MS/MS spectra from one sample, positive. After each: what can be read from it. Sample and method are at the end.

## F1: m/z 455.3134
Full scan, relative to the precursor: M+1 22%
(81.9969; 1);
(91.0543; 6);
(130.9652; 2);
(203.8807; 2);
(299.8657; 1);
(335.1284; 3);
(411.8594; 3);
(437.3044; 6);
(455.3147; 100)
The ion is C27H44NaO4+. This ion alone may not settle the call. RT = 859 s Energy setting: 32.

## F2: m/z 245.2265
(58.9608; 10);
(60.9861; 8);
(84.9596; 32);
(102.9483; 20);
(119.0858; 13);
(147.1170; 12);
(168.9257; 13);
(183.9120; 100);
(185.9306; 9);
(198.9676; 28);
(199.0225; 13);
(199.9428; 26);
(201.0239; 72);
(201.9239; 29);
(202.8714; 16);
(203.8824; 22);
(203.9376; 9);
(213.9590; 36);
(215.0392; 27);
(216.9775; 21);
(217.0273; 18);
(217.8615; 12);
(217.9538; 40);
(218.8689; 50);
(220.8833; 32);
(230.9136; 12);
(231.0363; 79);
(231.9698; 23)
The ion is C18H29+. This ion alone may not settle the call. Much of the strong signal is not assigned to this ion. The spectrum may be mixed. RT = 858 s Energy setting: 32.

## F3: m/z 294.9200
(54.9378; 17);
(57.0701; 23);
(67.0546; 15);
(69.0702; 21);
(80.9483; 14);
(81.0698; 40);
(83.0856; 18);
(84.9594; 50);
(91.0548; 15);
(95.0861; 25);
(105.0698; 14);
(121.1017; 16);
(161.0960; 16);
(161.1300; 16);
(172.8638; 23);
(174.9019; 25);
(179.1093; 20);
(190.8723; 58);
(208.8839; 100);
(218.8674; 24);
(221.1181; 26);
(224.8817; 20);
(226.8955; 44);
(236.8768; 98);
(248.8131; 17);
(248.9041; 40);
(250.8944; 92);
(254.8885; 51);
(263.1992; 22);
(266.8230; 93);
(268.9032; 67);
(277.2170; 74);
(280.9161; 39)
Likely inorganic or metal-containing ion. The spectrum may be mixed. RT = 855 s Energy setting: 32.

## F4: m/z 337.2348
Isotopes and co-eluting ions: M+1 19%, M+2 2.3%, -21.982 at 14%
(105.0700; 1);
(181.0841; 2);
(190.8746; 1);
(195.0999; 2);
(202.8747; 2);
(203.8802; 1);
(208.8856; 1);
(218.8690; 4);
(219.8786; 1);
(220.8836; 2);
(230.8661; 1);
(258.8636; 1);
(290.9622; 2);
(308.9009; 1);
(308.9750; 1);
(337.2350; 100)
The ion is C18H34NaO4+. This ion alone may not settle the call. RT = 857 s Energy setting: 32.

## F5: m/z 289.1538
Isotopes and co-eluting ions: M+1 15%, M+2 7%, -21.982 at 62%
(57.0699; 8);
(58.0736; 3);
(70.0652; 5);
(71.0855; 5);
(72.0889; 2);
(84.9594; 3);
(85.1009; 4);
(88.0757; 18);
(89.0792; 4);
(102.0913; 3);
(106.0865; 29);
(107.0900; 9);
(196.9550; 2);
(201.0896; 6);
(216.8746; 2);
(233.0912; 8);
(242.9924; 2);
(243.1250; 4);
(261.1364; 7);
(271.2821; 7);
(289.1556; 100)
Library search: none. No formula scored well. Mass differences fit C4H8 to 233.0912. Small ions: 106.0865 C4H12NO2+, 102.0913 C5H12NO+, 88.0757 C4H10NO+, 85.1009 C6H13+, 71.0855 C5H11+, 70.0652 C4H8N+, 57.0699 C4H9+. RT = 860 s Energy setting: 32.

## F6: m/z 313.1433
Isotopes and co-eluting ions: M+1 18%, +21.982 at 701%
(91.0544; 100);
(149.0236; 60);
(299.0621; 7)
Likely Benzyl butyl phthalate, CCCCOC(=O)c1ccccc1C(=O)OCc1ccccc1 or a close isomer (C19H20O4, [M+H]+). RT = 859 s Energy setting: 32.
Chance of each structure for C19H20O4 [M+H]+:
- Benzyl butyl phthalate, CCCCOC(=O)c1ccccc1C(=O)OCc1ccccc1 0.81
- something else 0.19
Fragment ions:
- 91.0544 = C7H7+
- 149.0236 = C8H5O3+

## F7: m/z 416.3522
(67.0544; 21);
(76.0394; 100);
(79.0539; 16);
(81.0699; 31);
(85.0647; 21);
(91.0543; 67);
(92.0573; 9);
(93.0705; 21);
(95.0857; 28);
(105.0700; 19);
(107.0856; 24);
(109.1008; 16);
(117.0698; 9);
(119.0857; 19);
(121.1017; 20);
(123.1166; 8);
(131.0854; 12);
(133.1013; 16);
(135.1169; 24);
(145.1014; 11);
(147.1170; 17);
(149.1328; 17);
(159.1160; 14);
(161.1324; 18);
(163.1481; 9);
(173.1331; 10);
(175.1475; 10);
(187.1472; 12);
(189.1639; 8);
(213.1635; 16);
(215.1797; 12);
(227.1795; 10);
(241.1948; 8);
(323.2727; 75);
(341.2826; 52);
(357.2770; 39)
Likely formula C27H45NO2 ([M+H]+, ion C27H46NO2+). The spectrum may be mixed. RT = 860 s Energy setting: 32.
Fragment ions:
- 67.0544 = C5H7+
- 76.0394 = C2H6NO2+
- 79.0539 = C6H7+
- 81.0699 = C6H9+
- 85.0647 = C5H9O+
- 91.0543 = C7H7+
- 93.0705 = C7H9+
- 95.0857 = C7H11+
- 105.0700 = C8H9+
- 107.0856 = C8H11+
- 109.1008 = C8H13+
- 117.0698 = C9H9+
- 119.0857 = C9H11+
- 121.1017 = C9H13+
- 123.1166 = C9H15+
- 131.0854 = C10H11+
- 133.1013 = C10H13+
- 135.1169 = C10H15+
- 145.1014 = C11H13+
- 147.1170 = C11H15+
- 149.1328 = C11H17+
- 159.1160 = C12H15+
- 161.1324 = C12H17+
- 163.1481 = C12H19+
- 173.1331 = C13H17+
- 175.1475 = C13H19+
- 189.1639 = C14H21+
- 213.1635 = C16H21+
- 215.1797 = C16H23+
- 227.1795 = C17H23+
- 241.1948 = C18H25+
- 323.2727 = C24H35+ (C3H11NO2 lost)

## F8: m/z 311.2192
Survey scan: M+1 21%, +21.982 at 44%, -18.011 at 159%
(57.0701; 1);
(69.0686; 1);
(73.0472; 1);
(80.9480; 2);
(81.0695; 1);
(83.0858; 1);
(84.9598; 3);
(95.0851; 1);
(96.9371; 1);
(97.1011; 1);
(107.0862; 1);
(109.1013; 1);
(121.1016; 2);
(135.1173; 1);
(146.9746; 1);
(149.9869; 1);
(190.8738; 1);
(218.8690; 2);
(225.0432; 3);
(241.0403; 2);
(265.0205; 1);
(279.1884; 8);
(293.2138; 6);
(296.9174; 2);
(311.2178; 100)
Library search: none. No formula scored well. Small ions: 109.1013 C8H13+, 97.1011 C7H13+, 95.0851 C7H11+, 83.0858 C6H11+, 81.0695 C6H9+, 57.0701 C4H9+. RT = 857 s Energy setting: 32.

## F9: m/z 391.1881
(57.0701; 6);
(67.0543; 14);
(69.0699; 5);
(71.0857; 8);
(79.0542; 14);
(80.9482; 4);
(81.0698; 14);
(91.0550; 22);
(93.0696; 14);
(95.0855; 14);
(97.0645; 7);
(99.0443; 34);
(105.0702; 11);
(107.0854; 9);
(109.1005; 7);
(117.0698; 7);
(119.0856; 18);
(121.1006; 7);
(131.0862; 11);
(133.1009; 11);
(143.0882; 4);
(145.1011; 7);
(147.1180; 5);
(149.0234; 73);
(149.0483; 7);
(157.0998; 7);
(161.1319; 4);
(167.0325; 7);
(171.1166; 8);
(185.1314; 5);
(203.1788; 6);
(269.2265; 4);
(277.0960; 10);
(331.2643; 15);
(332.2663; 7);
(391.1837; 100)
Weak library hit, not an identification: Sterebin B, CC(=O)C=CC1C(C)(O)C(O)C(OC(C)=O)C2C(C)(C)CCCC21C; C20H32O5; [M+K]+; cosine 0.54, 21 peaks. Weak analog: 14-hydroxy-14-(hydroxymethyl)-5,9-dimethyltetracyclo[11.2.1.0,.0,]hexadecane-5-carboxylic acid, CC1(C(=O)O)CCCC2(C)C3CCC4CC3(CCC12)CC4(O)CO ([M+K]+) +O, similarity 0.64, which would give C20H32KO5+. No formula scored well. Small ions: 171.1166 C13H15+, 145.1011 C11H13+, 133.1009 C10H13+, 119.0856 C9H11+, 117.0698 C9H9+, 107.0854 C8H11+, 105.0702 C8H9+, 99.0443 C5H7O2+, 97.0645 C6H9O+, 95.0855 C7H11+, 93.0696 C7H9+, 81.0698 C6H9+, 79.0542 C6H7+, 71.0857 C5H11+, 69.0699 C5H9+, 67.0543 C5H7+, 57.0701 C4H9+. The spectrum may be mixed. RT = 858 s Energy setting: 32.

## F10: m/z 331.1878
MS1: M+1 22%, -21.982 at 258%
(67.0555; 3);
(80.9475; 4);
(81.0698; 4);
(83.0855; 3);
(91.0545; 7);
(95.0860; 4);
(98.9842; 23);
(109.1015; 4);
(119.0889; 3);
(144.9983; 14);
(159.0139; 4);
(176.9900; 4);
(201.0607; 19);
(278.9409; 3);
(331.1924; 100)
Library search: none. No formula scored well. Small ions: 109.1015 C8H13+, 95.0860 C7H11+, 91.0545 C7H7+, 83.0855 C6H11+, 81.0698 C6H9+. RT = 860 s Energy setting: 32.

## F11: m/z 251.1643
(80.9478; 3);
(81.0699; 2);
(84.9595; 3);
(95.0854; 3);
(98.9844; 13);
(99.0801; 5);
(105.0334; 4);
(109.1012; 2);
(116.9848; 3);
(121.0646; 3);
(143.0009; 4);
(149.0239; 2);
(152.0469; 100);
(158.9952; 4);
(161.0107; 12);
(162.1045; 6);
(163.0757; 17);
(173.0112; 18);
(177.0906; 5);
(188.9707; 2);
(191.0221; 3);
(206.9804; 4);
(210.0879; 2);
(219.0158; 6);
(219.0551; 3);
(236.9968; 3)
Tentative composition C15H23O3+. The spectrum may be mixed. RT = 857 s Energy setting: 32.
Fragment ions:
- 99.0801 = C6H11O+
- 105.0334 = C7H5O+
- 152.0469 = C8H8O3+•
- 163.0757 = C10H11O2+ (C5H12O lost)
- 177.0906 = C11H13O2+ (C4H10O lost)

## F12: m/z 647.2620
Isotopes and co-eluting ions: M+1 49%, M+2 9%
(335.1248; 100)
Tentative composition C38H40NaO8+. RT = 860 s Energy setting: 32.
Fragment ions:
- 335.1248 = C19H20NaO4+

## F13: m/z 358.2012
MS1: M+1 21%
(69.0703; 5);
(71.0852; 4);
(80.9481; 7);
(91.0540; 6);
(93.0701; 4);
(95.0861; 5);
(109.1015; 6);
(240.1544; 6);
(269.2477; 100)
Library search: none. No formula scored well. Small ions: 109.1015 C8H13+, 91.0540 C7H7+, 69.0703 C5H9+. RT = 861 s Energy setting: 32.

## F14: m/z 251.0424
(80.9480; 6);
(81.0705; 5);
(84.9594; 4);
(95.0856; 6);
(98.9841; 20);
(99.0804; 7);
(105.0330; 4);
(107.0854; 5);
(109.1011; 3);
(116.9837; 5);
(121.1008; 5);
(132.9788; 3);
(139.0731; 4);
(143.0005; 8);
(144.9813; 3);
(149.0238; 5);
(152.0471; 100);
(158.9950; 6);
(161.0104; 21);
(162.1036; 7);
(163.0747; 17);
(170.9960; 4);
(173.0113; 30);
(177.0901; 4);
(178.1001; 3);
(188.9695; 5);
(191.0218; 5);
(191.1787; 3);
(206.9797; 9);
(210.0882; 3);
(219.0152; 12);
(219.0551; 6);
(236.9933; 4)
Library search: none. Ranked ion formulas (unconfirmed): C8H12ClN2O5+, score 0.09. Small ions: 99.0804 C6H11O+. The spectrum may be mixed. RT = 858 s Energy setting: 32.

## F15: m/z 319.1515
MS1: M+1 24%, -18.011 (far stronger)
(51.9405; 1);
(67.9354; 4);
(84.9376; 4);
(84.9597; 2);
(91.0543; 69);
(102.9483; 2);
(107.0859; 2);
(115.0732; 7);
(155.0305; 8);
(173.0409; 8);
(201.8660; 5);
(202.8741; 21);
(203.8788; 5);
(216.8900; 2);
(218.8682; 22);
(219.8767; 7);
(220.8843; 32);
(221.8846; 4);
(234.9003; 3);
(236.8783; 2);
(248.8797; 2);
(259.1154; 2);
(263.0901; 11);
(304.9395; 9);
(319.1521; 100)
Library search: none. No formula scored well. Mass differences fit C4H8 to 263.0901. Small ions: 91.0543 C7H7+. RT = 860 s Energy setting: 32.

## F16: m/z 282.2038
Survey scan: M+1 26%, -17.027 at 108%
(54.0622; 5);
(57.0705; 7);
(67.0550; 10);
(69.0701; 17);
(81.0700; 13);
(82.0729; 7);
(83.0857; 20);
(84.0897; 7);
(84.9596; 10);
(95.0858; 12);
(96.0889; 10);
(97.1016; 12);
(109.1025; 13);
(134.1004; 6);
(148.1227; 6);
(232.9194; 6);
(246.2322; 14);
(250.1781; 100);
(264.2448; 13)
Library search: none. No formula scored well. Mass differences fit CH4O to 250.1781. Small ions: 97.1016 C7H13+, 83.0857 C6H11+, 81.0700 C6H9+, 69.0701 C5H9+, 57.0705 C4H9+. RT = 855 s Energy setting: 32.

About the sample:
Source: Homo sapiens
MS platform: Thermo Q Exactive HF-X Orbitrap
Study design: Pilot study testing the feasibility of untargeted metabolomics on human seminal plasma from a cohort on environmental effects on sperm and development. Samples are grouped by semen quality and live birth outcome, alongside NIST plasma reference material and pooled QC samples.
Run details: material: NIST SRM 1950 blood plasma; run type: standard; chromatography: Reversed phase; Acquity UPLC HSS T3 C18 (100 x 2.1mm, 1.8um)
Dataset: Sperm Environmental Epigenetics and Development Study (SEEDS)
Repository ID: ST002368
